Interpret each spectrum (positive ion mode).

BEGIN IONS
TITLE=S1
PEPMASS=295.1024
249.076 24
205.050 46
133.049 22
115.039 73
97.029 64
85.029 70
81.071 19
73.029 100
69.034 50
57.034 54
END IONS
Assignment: Mass differences fit C6H10O5 to 133.049, C6H12O6 to 115.039. Low-mass fragments fit 115.039 C5H7O3+, 97.029 C5H5O2+, 85.029 C4H5O2+, 81.071 C6H9+. Energy setting: 27.5.

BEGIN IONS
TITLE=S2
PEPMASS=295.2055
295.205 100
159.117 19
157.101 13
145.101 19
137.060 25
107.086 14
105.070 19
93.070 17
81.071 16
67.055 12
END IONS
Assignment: The ion is C21H27O+. Energy setting: 27.5.
Fragment ions: 295.205 C21H27O+ (precursor); 159.117 C12H15+; 157.101 C12H13+; 145.101 C11H13+; 107.086 C8H11+; 105.070 C8H9+; 93.070 C7H9+; 81.071 C6H9+; 67.055 C5H7+

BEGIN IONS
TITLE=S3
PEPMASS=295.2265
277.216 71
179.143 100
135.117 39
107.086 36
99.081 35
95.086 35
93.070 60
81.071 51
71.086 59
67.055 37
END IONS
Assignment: Tentatively the lipid FA 18:3;O (C18H30O3, [M+H]+). Energy setting: 27.5.
Fragment ions: 277.216 C18H29O2+; 179.143 C12H19O+; 135.117 C10H15+; 107.086 C8H11+; 99.081 C6H11O+; 95.086 C7H11+; 93.070 C7H9+; 81.071 C6H9+; 71.086 C5H11+; 67.055 C5H7+

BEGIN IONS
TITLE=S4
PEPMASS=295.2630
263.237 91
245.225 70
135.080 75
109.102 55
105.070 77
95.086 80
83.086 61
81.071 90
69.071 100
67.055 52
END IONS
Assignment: Tentatively the lipid FA 18:1;O methyl ester (C19H36O3, [M+H-H2O]+). Energy setting: 27.5.
Fragment ions: 263.237 C18H31O+; 135.080 C9H11O+; 109.102 C8H13+; 105.070 C8H9+; 95.086 C7H11+; 83.086 C6H11+; 81.071 C6H9+; 69.071 C5H9+; 67.055 C5H7+

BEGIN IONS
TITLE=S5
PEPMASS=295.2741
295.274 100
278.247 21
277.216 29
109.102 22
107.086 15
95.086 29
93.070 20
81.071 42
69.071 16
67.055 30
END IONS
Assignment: Mass differences fit NH3 to 278.247. Low-mass fragments fit 109.102 C8H13+, 107.086 C8H11+, 95.086 C7H11+, 93.070 C7H9+, 81.071 C6H9+. Energy setting: 27.5.

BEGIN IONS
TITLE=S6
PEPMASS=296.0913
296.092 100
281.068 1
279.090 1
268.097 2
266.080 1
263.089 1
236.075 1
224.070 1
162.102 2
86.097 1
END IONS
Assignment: Mass differences fit CO to 268.097. Low-mass fragments fit 162.102 C9H12N3+, 86.097 C5H12N+. Commonly read as 86.097 (leucine or isoleucine immonium), though other structures fit. Candidate ion formulas, none certain: C9H18N3O6S+ (65% of fragment height). Energy setting: 27.5.

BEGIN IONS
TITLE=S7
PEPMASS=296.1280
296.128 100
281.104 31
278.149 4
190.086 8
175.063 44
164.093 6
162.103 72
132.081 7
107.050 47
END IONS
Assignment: Low-mass fragments fit 162.103 C9H12N3+, 132.081 C9H10N+, 107.050 C7H7O+. Energy setting: 27.5.

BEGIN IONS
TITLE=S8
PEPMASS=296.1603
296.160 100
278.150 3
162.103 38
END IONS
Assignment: Likely formula C14H21N3O4 ([M+H]+, ion C14H22N3O4+). Energy setting: 27.5.
Candidates for C14H21N3O4 [M+H]+, with the chance of each: Cc1cc2nc(N)n(CC(O)C(O)C(O)CO)c2cc1C (in silico) (0.19); none of these (0.81)
Fragment ions: 296.160 C14H22N3O4+ (precursor); 278.150 C14H20N3O3+; 162.103 C9H12N3+

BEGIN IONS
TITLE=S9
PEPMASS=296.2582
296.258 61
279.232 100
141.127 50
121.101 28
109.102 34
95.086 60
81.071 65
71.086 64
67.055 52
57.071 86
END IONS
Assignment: Likely formula C18H30O2 ([M+NH4]+, ion C18H34NO2+). Energy setting: 27.5.
Fragment ions: 296.258 C18H34NO2+ (precursor); 279.232 C18H31O2+; 141.127 C9H17O+; 121.101 C9H13+; 109.102 C8H13+; 95.086 C7H11+; 81.071 C6H9+; 71.086 C5H11+; 67.055 C5H7+; 57.071 C4H9+

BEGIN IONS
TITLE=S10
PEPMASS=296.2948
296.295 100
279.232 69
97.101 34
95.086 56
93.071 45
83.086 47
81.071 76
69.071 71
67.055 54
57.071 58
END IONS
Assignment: Tentative composition C19H38NO+. The call may need more than this one scan. Energy setting: 27.5.
Fragment ions: 296.295 C19H38NO+ (precursor); 97.101 C7H13+; 95.086 C7H11+; 93.071 C7H9+; 83.086 C6H11+; 81.071 C6H9+; 69.071 C5H9+; 67.055 C5H7+; 57.071 C4H9+

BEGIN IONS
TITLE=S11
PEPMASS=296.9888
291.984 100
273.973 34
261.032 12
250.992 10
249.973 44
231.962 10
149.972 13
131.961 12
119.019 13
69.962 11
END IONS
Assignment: Likely inorganic or metal-containing ion. Energy setting: 27.5.

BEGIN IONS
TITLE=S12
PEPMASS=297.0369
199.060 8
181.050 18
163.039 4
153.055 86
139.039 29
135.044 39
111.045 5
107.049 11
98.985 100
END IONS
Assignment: Candidate ion formulas, none certain: C11H14KO7+ (93% of fragment height); C14H10NaO6+ (88% of fragment height). Top candidate: [M+K]+ of C11H14O7. If C11H14KO7+: fragments: 199.060 C9H11O5+, 181.050 C9H9O4+, 163.039 C9H7O3+, 153.055 C8H9O3+, 139.039 C7H7O3+, 135.044 C8H7O2+, 111.045 C6H7O2+, 107.049 C7H7O+, 98.985 C2H4KO2+. Energy setting: 27.5.

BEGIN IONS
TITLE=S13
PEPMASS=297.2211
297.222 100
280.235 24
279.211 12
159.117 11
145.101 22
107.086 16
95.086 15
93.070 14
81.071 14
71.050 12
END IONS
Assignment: The ion is C21H29O+. Class: Steroids and steroid derivatives. Energy setting: 27.5.
Candidates, with the chance of each: Alfaxalone, CC(=O)C1CCC2C3CCC4CC(O)CCC4(C)C3C(=O)CC12C as [M+H-2H2O]+ (0.18); CC(=O)C1CCC2C3=CC=C4C=CCCC4(C)C3CCC12C as [M+H]+ (0.10); 7-Dehydropregnenolone, CC(=O)C1CCC2C3=CC=C4CC(O)CCC4(C)C3CCC12C as [M+H-H2O]+ (0.09); CC(=O)C1CCC2C3=CC=C4CCCC(O)C4(C)C3CCC12C as [M+H-H2O]+ (0.05); none of these (0.58)
Fragment ions: 297.222 C21H29O+ (precursor); 279.211 C21H27+; 159.117 C12H15+; 145.101 C11H13+; 107.086 C8H11+; 95.086 C7H11+; 93.070 C7H9+; 81.071 C6H9+; 71.050 C4H7O+

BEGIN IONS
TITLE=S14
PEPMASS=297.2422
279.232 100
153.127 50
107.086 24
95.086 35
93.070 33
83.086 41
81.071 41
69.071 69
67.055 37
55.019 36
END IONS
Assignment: Likely the lipid FA 18:2;O (C18H32O3, [M+H]+). Energy setting: 27.5.
Fragment ions: 279.232 C18H31O2+; 153.127 C10H17O+; 107.086 C8H11+; 95.086 C7H11+; 93.070 C7H9+; 83.086 C6H11+; 81.071 C6H9+; 69.071 C5H9+; 67.055 C5H7+; 55.019 C3H3O+

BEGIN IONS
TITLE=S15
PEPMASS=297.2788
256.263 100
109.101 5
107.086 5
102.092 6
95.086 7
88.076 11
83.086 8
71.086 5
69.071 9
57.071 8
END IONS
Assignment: Likely formula C19H36O2 ([M+H]+, ion C19H37O2+). Some main peaks are unassigned, so the spectrum may be mixed. Energy setting: 27.5.

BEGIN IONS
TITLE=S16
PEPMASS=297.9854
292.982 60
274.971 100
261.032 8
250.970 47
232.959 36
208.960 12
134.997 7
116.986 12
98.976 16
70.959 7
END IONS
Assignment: Likely inorganic or metal-containing ion. Energy setting: 27.5.

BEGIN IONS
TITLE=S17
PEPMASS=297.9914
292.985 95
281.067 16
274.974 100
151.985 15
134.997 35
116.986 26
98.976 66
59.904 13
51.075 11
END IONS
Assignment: Likely inorganic or metal-containing ion. Energy setting: 27.5.

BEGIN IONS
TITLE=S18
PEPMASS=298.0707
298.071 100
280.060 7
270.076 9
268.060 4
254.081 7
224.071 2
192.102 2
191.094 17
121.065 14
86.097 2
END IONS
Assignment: Tentative composition C16H12NO5+. Energy setting: 27.5.

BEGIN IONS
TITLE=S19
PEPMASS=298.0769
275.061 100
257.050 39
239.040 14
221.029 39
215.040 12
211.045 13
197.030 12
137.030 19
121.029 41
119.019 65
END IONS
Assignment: Unassigned. Energy setting: 27.5.

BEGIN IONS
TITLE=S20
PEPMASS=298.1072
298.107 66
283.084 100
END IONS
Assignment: Likely formula C17H15NO4 ([M+H]+, ion C17H16NO4+). Energy setting: 27.5.
Fragment ions: 298.107 C17H16NO4+ (precursor); 283.084 C16H13NO4+•

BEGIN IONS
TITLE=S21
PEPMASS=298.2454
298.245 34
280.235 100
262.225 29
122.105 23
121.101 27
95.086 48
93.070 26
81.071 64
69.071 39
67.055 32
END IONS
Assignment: Mass differences fit H2O to 280.235, 2 H2O to 262.225. Low-mass fragments fit 95.086 C7H11+, 93.070 C7H9+, 81.071 C6H9+. Energy setting: 27.5.

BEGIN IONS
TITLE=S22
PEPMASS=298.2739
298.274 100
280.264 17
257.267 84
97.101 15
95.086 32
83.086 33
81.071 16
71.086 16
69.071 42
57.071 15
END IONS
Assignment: The ion is C18H36NO2+. Energy setting: 27.5.
Fragment ions: 298.274 C18H36NO2+ (precursor); 280.264 C18H34NO+; 97.101 C7H13+; 95.086 C7H11+; 83.086 C6H11+; 81.071 C6H9+; 71.086 C5H11+; 69.071 C5H9+; 57.071 C4H9+

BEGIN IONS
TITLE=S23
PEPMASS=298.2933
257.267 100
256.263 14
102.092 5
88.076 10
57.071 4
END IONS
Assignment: Low-mass fragments fit 88.076 C4H10NO+. Energy setting: 27.5.

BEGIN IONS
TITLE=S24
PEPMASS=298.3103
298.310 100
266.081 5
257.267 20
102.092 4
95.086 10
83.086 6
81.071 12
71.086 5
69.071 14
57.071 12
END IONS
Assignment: Low-mass fragments fit 102.092 C5H12NO+, 95.086 C7H11+, 83.086 C6H11+. Energy setting: 27.5.

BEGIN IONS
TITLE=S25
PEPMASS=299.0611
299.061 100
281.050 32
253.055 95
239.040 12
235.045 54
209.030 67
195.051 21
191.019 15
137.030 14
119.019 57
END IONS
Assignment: Mass differences fit H2O to 281.050, CH2O2 to 253.055, C2H4O2 to 239.040, CH2O2 + H2O to 235.045. Energy setting: 27.5.

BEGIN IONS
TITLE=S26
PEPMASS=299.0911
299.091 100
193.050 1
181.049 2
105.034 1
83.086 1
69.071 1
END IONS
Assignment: Likely formula C17H14O5 ([M+H]+, ion C17H15O5+). Energy setting: 27.5.
Candidates for C17H14O5 [M+H]+, with the chance of each: 3,5,7-Trihydroxy-6,8-dimethylflavone, Cc1c(O)c(C)c2oc(-c3ccccc3)c(O)c(=O)c2c1O (0.37); 6,8-dimethylisogenistein, Cc1c(O)c(C)c2occ(-c3ccccc3O)c(=O)c2c1O (0.04); Syzalterin, Cc1c(O)c(C)c2oc(-c3ccc(O)cc3)cc(=O)c2c1O (0.03); none of these (0.56)
Fragment ions: 299.091 C17H15O5+ (precursor); 193.050 C10H9O4+; 181.049 C9H9O4+; 105.034 C7H5O+; 69.071 C5H9+

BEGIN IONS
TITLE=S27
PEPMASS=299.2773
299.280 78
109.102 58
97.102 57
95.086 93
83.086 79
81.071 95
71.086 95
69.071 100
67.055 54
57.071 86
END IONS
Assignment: Low-mass fragments fit 97.102 C7H13+, 95.086 C7H11+, 83.086 C6H11+. Energy setting: 27.5.

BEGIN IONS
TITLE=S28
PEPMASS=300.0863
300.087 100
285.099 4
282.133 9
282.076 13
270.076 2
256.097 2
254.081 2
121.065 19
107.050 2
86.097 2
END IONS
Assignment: Likely formula C16H13NO5 ([M+H]+, ion C16H14NO5+). Energy setting: 27.5.
Fragment ions: 300.087 C16H14NO5+ (precursor); 282.076 C16H12NO4+; 270.076 C15H12NO4+; 256.097 C15H14NO3+; 254.081 C15H12NO3+; 121.065 C8H9O+; 107.050 C7H7O+

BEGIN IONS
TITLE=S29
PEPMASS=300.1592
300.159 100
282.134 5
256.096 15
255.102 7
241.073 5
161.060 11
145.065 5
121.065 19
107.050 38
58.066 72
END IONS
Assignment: Likely C[N+]1(C)CCc2cc(O)c(O)cc2C1Cc1ccc(O)cc1 (C18H22NO3, [M]+). Class: Isoquinolines and derivatives. Energy setting: 27.5.
Candidates for C18H22NO3 [M]+, with the chance of each: C[N+]1(C)CCc2cc(O)c(O)cc2C1Cc1ccc(O)cc1 (0.73); none of these (0.27)
Fragment ions: 300.159 C18H22NO3+ (precursor); 256.096 C15H14NO3+; 255.102 C16H15O3+; 161.060 C10H9O2+; 145.065 C10H9O+; 121.065 C8H9O+; 107.050 C7H7O+ hydroxybenzyl; 58.066 C3H8N+ dimethyliminium

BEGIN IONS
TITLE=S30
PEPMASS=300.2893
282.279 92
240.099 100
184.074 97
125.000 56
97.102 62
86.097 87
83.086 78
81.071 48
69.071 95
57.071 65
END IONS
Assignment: Mass differences fit H2O to 282.279. Low-mass fragments fit 97.102 C7H13+, 86.097 C5H12N+, 83.086 C6H11+, 81.071 C6H9+. Energy setting: 27.5.

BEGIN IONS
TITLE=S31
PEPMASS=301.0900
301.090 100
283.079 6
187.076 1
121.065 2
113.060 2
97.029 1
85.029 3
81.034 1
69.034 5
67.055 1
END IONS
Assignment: Mass differences fit H2O to 283.079. Low-mass fragments fit 121.065 C8H9O+, 113.060 C6H9O2+, 97.029 C5H5O2+, 81.034 C5H5O+. Energy setting: 27.5.

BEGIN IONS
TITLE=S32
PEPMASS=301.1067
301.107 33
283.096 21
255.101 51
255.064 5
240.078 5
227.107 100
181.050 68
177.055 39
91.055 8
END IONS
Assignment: Tentatively Cc1c(O)c(C)c2c(c1O)C(=O)C(O)C(c1ccccc1)O2 or a related isomer (C17H16O5, [M+H]+). Class: Flavonoids. Energy setting: 27.5.
Candidates for C17H16O5 [M+H]+, with the chance of each: Cc1c(O)c(C)c2c(c1O)C(=O)C(O)C(c1ccccc1)O2 (0.40); none of these (0.60)
Fragment ions: 301.107 C17H17O5+ (precursor); 283.096 C17H15O4+; 255.101 C16H15O3+; 227.107 C15H15O2+; 181.050 C9H9O4+; 177.055 C10H9O3+; 91.055 C7H7+

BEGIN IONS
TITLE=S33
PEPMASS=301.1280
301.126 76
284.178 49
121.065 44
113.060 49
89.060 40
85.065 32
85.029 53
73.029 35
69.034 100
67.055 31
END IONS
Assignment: Mass differences fit C6H12O6 to 121.065. Low-mass fragments fit 121.065 C8H9O+, 113.060 C6H9O2+, 89.060 C4H9O2+, 85.065 C5H9O+, 85.029 C4H5O2+. Commonly read as 89.060 (polyethylene glycol unit), though other structures fit. Energy setting: 27.5.

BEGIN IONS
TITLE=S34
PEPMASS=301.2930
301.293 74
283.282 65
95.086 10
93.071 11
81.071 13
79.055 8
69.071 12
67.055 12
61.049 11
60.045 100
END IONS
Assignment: Mass differences fit H2O to 283.282. Low-mass fragments fit 95.086 C7H11+, 93.071 C7H9+, 81.071 C6H9+, 79.055 C6H7+, 69.071 C5H9+. Energy setting: 27.5.

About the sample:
Organism listed for the study: Coptis chinensis
MS platform: Q Exactive
Dataset: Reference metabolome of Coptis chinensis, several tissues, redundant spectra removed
